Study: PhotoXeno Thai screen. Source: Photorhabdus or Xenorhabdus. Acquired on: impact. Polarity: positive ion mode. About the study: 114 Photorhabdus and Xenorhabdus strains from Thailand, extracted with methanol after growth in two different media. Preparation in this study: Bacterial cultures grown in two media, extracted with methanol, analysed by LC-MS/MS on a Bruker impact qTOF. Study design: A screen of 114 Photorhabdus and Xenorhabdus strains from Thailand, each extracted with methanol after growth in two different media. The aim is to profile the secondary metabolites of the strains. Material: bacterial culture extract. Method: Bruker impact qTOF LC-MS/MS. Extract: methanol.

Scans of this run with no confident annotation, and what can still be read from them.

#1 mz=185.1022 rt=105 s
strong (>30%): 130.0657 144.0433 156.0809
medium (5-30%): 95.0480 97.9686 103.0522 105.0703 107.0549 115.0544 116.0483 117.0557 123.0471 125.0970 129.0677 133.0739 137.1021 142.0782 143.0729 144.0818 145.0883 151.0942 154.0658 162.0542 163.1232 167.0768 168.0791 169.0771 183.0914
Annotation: By mass alone: 125.0970 C8H13O+. No formula scored well. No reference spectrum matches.

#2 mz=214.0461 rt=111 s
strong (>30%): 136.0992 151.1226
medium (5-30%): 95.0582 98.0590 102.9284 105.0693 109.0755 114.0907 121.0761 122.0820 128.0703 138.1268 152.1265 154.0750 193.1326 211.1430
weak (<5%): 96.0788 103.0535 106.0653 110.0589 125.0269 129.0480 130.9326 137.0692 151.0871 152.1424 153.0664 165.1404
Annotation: Best ion formula, uncertain: C10H9NNaO3+. Another ion of the same compound would help confirm this. Some main peaks are unassigned, so the spectrum may be mixed.

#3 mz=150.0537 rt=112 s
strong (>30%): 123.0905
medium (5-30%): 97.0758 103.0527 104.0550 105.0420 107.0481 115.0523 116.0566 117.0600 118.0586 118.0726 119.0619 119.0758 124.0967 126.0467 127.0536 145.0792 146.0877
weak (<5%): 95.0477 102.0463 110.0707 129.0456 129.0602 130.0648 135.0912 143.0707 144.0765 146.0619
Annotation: Best ion formula, uncertain: C8H8NO2+. Some main peaks are unassigned, so the spectrum may be mixed.

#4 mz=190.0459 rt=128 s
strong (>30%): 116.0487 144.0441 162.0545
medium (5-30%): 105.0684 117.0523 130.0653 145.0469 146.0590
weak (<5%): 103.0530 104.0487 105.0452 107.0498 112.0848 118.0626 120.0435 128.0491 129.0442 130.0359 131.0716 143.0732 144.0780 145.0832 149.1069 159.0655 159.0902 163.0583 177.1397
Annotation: [M+H]+ of C10H7NO3, probably Kynurenic acid, O=C(O)c1cc(=O)c2ccccc2[nH]1.
Candidates for C10H7NO3 [M+H]+, with the chance of each: Kynurenic acid, O=C(O)c1cc(=O)c2ccccc2[nH]1, p=0.88; not listed, p=0.12
Peak formulas, by exact mass: m/z 116.0487 C8H6N+ loss of C2H2O3; m/z 128.0491 C9H6N+ loss of CH2O3; m/z 144.0441 C9H6NO+ loss of CH2O2; m/z 146.0590 C9H8NO+ loss of CO2; m/z 162.0545 C9H8NO2+ loss of CO

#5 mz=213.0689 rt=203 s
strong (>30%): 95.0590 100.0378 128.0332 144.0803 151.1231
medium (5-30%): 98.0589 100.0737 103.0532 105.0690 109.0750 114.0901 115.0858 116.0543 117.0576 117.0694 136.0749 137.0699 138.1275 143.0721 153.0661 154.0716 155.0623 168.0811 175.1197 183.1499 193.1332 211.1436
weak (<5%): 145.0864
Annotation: By mass alone: 115.0858 C5H11N2O+. No formula scored well. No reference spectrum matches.

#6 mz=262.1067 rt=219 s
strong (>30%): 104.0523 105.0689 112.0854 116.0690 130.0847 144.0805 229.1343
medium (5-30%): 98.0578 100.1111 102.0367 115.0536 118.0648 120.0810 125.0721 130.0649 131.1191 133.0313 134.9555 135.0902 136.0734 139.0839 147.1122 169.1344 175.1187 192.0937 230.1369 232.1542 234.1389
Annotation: Precursor loses C5H8O4 to 130.0649. By mass alone: 125.0721 C6H9N2O+, 116.0690 C5H10NO2+, 100.1111 C6H14N+. No formula scored well. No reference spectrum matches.

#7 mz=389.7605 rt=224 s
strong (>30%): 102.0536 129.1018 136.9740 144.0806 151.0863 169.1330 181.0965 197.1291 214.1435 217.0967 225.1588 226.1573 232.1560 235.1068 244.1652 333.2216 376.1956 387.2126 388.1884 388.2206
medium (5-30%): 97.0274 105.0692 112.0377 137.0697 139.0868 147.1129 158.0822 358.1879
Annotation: By mass alone: 102.0536 C4H8NO2+. No formula scored well. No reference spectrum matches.

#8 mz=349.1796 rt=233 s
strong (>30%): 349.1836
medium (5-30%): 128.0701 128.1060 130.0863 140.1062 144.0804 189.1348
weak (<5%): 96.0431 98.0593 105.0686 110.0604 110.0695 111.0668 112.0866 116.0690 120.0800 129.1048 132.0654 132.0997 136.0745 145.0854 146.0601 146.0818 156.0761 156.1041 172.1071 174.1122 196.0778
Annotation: By mass alone: 116.0690 C5H10NO2+. No formula scored well. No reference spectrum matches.

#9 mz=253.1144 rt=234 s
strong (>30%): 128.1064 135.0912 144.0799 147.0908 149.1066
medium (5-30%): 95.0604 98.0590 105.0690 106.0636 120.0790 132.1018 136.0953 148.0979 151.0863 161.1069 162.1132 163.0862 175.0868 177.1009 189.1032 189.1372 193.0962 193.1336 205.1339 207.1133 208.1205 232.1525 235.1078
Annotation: By mass alone: 95.0604 C5H7N2+. Formula candidates: C12H17N2O4+ (100% of fragment height). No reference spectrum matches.

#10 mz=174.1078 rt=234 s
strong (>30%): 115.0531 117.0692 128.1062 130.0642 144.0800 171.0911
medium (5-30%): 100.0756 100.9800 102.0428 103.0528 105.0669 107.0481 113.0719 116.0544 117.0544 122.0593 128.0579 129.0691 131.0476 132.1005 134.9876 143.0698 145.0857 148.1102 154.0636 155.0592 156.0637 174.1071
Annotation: No formula scored well. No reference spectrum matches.

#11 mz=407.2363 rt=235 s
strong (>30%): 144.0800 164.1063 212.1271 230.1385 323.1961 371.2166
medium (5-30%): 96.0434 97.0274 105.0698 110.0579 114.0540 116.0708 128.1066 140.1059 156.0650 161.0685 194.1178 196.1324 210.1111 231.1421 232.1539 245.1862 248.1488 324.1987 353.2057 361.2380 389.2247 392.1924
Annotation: Best ion formula, uncertain: C18H35N2O8+.
Peak formulas, by exact mass: m/z 96.0434 C5H6NO+; m/z 97.0274 C5H5O2+; m/z 105.0698 C8H9+; m/z 110.0579 C6H8NO+; m/z 114.0540 C5H8NO2+; m/z 116.0708 C5H10NO2+; m/z 128.1066 C7H14NO+; m/z 140.1059 C8H14NO+; m/z 156.0650 C7H10NO3+; m/z 161.0685 C9H9N2O+; m/z 164.1063 C10H14NO+; m/z 194.1178 C11H16NO2+; m/z 196.1324 C11H18NO2+; m/z 210.1111 C11H16NO3+; m/z 212.1271 C11H18NO3+; m/z 230.1385 C11H20NO4+; m/z 232.1539 C11H22NO4+; m/z 245.1862 C12H25N2O3+; m/z 248.1488 C11H22NO5+; m/z 323.1961 C17H27N2O4+ loss of CH8O4; m/z 353.2057 C18H29N2O5+ loss of 3 H2O; m/z 371.2166 C18H31N2O6+ loss of 2 H2O; m/z 389.2247 C18H33N2O7+ loss of H2O

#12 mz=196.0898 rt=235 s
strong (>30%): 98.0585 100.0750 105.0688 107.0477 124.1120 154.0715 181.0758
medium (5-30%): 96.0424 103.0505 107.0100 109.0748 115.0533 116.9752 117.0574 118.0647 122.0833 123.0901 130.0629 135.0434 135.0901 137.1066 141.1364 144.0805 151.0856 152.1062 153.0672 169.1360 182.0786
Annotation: No formula scored well. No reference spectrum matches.

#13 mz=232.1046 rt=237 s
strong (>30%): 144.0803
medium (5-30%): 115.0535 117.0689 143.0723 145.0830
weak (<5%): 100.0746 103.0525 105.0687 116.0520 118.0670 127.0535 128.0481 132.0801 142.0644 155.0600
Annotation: Formula candidates: C12H14N3O2+ (94% of fragment height). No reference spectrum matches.

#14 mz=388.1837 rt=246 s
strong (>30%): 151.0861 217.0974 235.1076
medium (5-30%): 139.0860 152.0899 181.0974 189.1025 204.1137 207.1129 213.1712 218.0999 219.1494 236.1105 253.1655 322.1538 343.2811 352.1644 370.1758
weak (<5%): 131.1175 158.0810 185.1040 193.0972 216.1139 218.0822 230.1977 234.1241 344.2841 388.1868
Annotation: Precursor loses H2O to 370.1758. Formula candidates: C20H26N3O5+ (91% of fragment height); C18H31NO6P+ (95% of fragment height). Top candidate: [M+H]+ of C20H25N3O5. Under C20H26N3O5+: fragments: 370.1758 C20H24N3O4+, 352.1644 C20H22N3O3+, 322.1538 C19H20N3O2+, 219.1494 C13H19N2O+, 207.1129 C11H15N2O2+, 193.0972 C10H13N2O2+, 189.1025 C11H13N2O+, 181.0974 C9H13N2O2+, 151.0861 C8H11N2O+, 139.0860 C7H11N2O+, 131.1175 C6H15N2O+. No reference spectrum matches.

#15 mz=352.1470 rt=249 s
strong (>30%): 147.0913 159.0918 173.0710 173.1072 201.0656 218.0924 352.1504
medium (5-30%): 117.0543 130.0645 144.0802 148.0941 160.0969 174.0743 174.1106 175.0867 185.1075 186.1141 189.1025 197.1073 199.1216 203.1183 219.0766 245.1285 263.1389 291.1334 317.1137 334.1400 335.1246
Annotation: [M+H]+ of C16H21N3O6; best candidate, uncertain: Cc1cc2nc(C(N)=O)c(=O)n(CC(O)C(O)C(O)CO)c2cc1C.
Candidates for C16H21N3O6 [M+H]+, with the chance of each: Cc1cc2nc(C(N)=O)c(=O)n(CC(O)C(O)C(O)CO)c2cc1C, p=0.60; Cc1ccc2nc(C(N)=O)c(=O)n(CC(O)C(O)C(O)CO)c2c1C, p=0.08; not listed, p=0.32
Peak formulas, by exact mass: m/z 117.0543 C5H9O3+; m/z 130.0645 C9H8N+; m/z 147.0913 C9H11N2+; m/z 159.0918 C10H11N2+; m/z 173.0710 C10H9N2O+; m/z 173.1072 C11H13N2+; m/z 175.0867 C10H11N2O+; m/z 185.1075 C12H13N2+; m/z 189.1025 C11H13N2O+; m/z 197.1073 C13H13N2+; m/z 199.1216 C13H15N2+; m/z 201.0656 C11H9N2O2+; m/z 203.1183 C12H15N2O+; m/z 218.0924 C11H12N3O2+; m/z 219.0766 C11H11N2O3+; m/z 245.1285 C14H17N2O2+; m/z 263.1389 C14H19N2O3+ loss of C2H3NO3; m/z 291.1334 C15H19N2O4+ loss of CH3NO2; m/z 317.1137 C16H17N2O5+ loss of H2O + NH3; m/z 334.1400 C16H20N3O5+ loss of H2O; m/z 335.1246 C16H19N2O6+ loss of NH3; m/z 352.1504 C16H22N3O6+ (precursor)

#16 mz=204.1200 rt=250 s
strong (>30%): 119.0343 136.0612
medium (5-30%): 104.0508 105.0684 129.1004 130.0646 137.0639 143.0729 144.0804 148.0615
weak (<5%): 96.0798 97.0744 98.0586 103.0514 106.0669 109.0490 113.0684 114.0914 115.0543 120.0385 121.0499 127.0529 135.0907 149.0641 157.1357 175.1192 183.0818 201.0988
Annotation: Formula candidates: C9H18NO4+ (51% of fragment height). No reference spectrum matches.

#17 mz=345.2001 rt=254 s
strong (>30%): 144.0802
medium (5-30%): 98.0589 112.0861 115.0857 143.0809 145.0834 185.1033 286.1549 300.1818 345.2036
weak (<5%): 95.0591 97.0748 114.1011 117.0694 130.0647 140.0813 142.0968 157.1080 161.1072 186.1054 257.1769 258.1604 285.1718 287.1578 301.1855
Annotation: Precursor loses CH3NO to 300.1818. By mass alone: 115.0857 C5H11N2O+. No formula scored well. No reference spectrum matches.

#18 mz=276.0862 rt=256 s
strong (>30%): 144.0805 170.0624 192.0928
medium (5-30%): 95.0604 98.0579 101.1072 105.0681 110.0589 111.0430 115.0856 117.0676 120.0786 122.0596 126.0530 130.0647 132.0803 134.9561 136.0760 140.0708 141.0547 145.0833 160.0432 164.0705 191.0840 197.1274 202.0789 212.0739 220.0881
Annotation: By mass alone: 115.0856 C5H11N2O+, 101.1072 C5H13N2+, 95.0604 C5H7N2+. No formula scored well. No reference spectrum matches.

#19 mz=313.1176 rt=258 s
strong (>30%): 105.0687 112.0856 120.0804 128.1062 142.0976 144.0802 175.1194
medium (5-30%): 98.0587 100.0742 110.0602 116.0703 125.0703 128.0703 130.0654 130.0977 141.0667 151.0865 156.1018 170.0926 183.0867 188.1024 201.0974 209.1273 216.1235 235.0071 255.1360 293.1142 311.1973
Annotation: Best ion formula, uncertain: C14H21N2O4S+. A better scan would help confirm this.
Peak formulas, by exact mass: m/z 98.0587 C5H8NO+; m/z 100.0742 C5H10NO+; m/z 105.0687 C8H9+; m/z 110.0602 C6H8NO+; m/z 116.0703 C5H10NO2+; m/z 120.0804 C8H10N+; m/z 125.0703 C6H9N2O+; m/z 128.0703 C6H10NO2+; m/z 128.1062 C7H14NO+; m/z 130.0654 C9H8N+; m/z 141.0667 C6H9N2O2+; m/z 151.0865 C8H11N2O+; m/z 156.1018 C8H14NO2+; m/z 209.1273 C11H17N2O2+; m/z 216.1235 C10H18NO4+ loss of C4H3NS
